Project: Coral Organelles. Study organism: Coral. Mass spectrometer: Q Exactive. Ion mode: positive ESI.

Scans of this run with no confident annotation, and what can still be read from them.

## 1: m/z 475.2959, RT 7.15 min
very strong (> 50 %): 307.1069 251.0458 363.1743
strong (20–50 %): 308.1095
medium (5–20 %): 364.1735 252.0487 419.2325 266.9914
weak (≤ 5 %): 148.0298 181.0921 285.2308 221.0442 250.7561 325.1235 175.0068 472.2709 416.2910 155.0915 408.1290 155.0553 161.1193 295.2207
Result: Ion formula C28H44O4P+; adduct and structure open. A better scan would help confirm this.

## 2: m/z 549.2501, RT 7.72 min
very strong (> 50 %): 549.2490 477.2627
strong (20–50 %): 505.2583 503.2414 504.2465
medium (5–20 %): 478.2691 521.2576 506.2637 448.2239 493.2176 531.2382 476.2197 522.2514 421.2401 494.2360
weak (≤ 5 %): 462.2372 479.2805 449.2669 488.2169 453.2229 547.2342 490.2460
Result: Ion formula probably C33H33N4O4+. A better scan would help confirm this.

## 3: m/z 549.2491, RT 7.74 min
very strong (> 50 %): 549.2485 [C33H33N4O4+ (precursor)] 477.2643 [C31H33N4O+ loss of C2O3] 505.2558
strong (20–50 %): 503.2449 [C32H31N4O2+ loss of CH2O2] 478.2666 504.2472
medium (5–20 %): 506.2626 493.2256 521.2554 [C32H33N4O3+ loss of CO] 531.2373 448.2223 494.2244 421.2351 449.2278 522.2527 532.2419 476.2204
weak (≤ 5 %): 479.2704 507.2603 452.2176 488.2292 465.2352
Result: Likely formula C33H32N4O4 ([M+H]+, ion C33H33N4O4+). A better scan would help confirm this.
Structure candidates for C33H32N4O4 [M+H]+, most likely first: C=Cc1c(C)c2cc3nc4c5c6nc(cc7[nH]c(cc1[nH]2)c(C)c7CC)C(C)=C6C(=O)OC5(O)C(=O)CCC4C3C 7%; C=CC1=C(C)c2cc3[nH]c(c4c5[nH]c(cc6nc(cc1n2)C(C)=C6CC)c(C)c5C(=O)OC4=O)C(CCC=O)C3C (in silico) 7%; something else 86%

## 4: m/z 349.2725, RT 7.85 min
very strong (> 50 %): 179.1431 [C12H19O+]
strong (20–50 %): 349.2728 [C22H37O3+ (precursor)]
medium (5–20 %): 180.1434 123.0806 [C8H11O+] 105.0716 109.0674 293.2085
weak (≤ 5 %): 147.1165 [C11H15+] 135.0805 [C9H11O+] 193.1592 [C13H21O+] 331.2603 289.2570
Result: Ion formula probably C22H37O3+. A better scan would help confirm this.

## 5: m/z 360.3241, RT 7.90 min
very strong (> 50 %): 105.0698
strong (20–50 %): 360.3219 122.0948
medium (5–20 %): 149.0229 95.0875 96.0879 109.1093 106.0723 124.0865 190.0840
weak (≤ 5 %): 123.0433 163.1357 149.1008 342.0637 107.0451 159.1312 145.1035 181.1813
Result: Small ions: 124.0865 C6H10N3+, 105.0698 C8H9+. No confident formula. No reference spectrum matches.

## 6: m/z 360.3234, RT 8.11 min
very strong (> 50 %): 105.0694 [C8H9+]
medium (5–20 %): 360.3247 [C22H43NNaO+ (precursor)] 122.0962 [C8H12N+] 256.2610
Result: Tentatively N-cyclohexylhexadecanamide, CCCCCCCCCCCCCCCC(=O)NC1CCCCC1 or a related isomer (C22H43NO, [M+Na]+). Another ion of the same compound would help confirm this.

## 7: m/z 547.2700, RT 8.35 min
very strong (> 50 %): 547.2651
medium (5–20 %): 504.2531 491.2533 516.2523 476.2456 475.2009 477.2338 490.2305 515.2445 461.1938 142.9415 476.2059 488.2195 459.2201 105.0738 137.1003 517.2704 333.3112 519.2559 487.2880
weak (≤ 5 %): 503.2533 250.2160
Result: Losses from the precursor: CH4O to 515.2445. No confident formula. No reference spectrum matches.

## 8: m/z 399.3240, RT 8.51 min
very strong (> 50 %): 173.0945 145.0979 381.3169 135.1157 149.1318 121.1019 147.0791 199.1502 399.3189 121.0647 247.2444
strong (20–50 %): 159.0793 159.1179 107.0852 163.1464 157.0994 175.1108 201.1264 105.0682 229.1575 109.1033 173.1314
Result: Small ions: 145.0979 C6H13N2O2+, 121.1019 C9H13+, 121.0647 C8H9O+, 107.0852 C8H11+. No confident formula. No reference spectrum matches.

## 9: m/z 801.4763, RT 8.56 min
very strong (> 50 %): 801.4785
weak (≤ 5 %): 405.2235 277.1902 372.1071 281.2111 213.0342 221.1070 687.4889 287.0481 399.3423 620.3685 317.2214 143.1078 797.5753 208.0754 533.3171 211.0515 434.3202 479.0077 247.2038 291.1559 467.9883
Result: Ion formula probably C43H70NaO12+. A better scan would help confirm this.

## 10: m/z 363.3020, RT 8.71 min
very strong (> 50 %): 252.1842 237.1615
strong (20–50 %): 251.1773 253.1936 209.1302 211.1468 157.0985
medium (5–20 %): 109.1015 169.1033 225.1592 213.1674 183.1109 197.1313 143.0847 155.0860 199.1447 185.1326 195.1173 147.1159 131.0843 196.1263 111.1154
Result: Small ions: 155.0860 C12H11+, 109.1015 C8H13+. No confident formula. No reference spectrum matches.

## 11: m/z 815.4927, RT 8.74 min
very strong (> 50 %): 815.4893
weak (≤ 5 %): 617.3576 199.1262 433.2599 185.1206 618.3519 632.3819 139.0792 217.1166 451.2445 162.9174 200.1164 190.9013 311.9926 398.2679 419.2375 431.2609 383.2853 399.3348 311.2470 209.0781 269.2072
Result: Ion formula probably C44H72NaO12+. A better scan would help confirm this.

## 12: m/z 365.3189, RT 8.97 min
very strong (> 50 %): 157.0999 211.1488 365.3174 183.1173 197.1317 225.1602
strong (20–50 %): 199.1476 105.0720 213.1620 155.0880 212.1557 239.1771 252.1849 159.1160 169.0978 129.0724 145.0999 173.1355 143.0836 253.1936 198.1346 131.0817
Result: Small ions: 131.0817 C5H11N2O2+. No confident formula. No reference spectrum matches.

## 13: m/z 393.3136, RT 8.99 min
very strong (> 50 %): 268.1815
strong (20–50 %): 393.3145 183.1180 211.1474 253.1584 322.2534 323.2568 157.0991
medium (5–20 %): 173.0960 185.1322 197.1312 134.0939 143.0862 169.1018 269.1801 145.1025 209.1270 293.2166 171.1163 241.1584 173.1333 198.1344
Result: Small ions: 173.1333 C13H17+, 171.1163 C13H15+, 169.1018 C13H13+, 143.0862 C11H11+. No confident formula. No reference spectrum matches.

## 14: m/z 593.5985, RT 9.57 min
very strong (> 50 %): 310.3106 [C20H40NO+]
strong (20–50 %): 311.3114 327.3375 [C20H43N2O+]
medium (5–20 %): 309.3230 328.3391 282.2799 [C18H36NO+]
weak (≤ 5 %): 338.3427 101.0715 423.2531
Result: Ion formula probably C38H77N2O2+. A better scan would help confirm this.
Structure candidates for C38H76N2O2 [M+H]+, most likely first: CCCCCCCCCCCCCCCCCC(=O)NCCNC(=O)CCCCCCCCCCCCCCCCC 32%; CC(C)CCCCCCCCCCCCCCC(=O)NCCNC(=O)CCCCCCCCCCCCCCC(C)C 3%; something else 65%

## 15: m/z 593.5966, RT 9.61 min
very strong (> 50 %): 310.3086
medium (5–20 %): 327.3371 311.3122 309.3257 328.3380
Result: Ion formula probably C38H77N2O2+. A better scan would help confirm this.

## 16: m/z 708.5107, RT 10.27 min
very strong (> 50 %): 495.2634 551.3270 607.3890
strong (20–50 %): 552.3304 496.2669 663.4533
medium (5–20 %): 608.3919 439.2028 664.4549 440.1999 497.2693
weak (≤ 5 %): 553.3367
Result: Losses from the precursor: C2H7N to 663.4533. Tentative formulas, best first: C46H66N3O3+ 0.12. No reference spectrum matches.

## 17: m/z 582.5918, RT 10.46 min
very strong (> 50 %): 282.2794 [C18H36NO+]
strong (20–50 %): 299.3061 [C18H39N2O+] 283.2826
medium (5–20 %): 281.2984 300.3083
weak (≤ 5 %): 537.5458 538.5417 175.0340 310.3015
Result: Tentatively N-[2-(hexadecanoylamino)ethyl]octadecanamide, CCCCCCCCCCCCCCCCCC(=O)NCCNC(=O)CCCCCCCCCCCCCCC or a related isomer (C36H72N2O2, [M+NH4]+).
Structure candidates for C36H72N2O2 [M+NH4]+, most likely first: N-[2-(hexadecanoylamino)ethyl]octadecanamide, CCCCCCCCCCCCCCCCCC(=O)NCCNC(=O)CCCCCCCCCCCCCCC 70%; something else 30%

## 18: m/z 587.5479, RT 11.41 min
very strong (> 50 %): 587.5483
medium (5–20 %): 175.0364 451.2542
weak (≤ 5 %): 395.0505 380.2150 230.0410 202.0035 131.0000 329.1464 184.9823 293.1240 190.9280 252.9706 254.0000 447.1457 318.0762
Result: Ion formula probably C36H72N2NaO2+. Another ion of the same compound would help confirm this.

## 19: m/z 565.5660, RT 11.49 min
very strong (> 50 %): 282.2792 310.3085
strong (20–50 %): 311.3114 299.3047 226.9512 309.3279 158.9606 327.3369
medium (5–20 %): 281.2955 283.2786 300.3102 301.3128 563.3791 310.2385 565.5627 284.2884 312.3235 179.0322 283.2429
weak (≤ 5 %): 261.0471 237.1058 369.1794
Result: Ion formula C36H73N2O2+; adduct and structure open. A better scan would help confirm this.

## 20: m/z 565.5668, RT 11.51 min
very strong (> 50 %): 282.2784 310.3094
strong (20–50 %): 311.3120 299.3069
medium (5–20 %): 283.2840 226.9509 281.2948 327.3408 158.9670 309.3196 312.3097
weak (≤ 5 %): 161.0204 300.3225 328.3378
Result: Ion formula C36H73N2O2+; adduct and structure open. A better scan would help confirm this.

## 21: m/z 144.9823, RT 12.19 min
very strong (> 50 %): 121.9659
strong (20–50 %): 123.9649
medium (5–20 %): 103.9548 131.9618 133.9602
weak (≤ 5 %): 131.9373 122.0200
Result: Likely inorganic or metal-containing ion.

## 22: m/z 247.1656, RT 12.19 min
very strong (> 50 %): 124.0880 [C6H10N3+]
strong (20–50 %): 148.0864 [C8H10N3+ loss of C4H9N3] 165.1097
medium (5–20 %): 125.0896 207.1285 190.0694 149.1074 [C9H13N2+ loss of C3H6N4] 107.0654 204.1539 204.1015
weak (≤ 5 %): 192.9619 217.1301 188.0801 149.0872
Result: Ion formula probably C12H19N6+. A better scan would help confirm this.
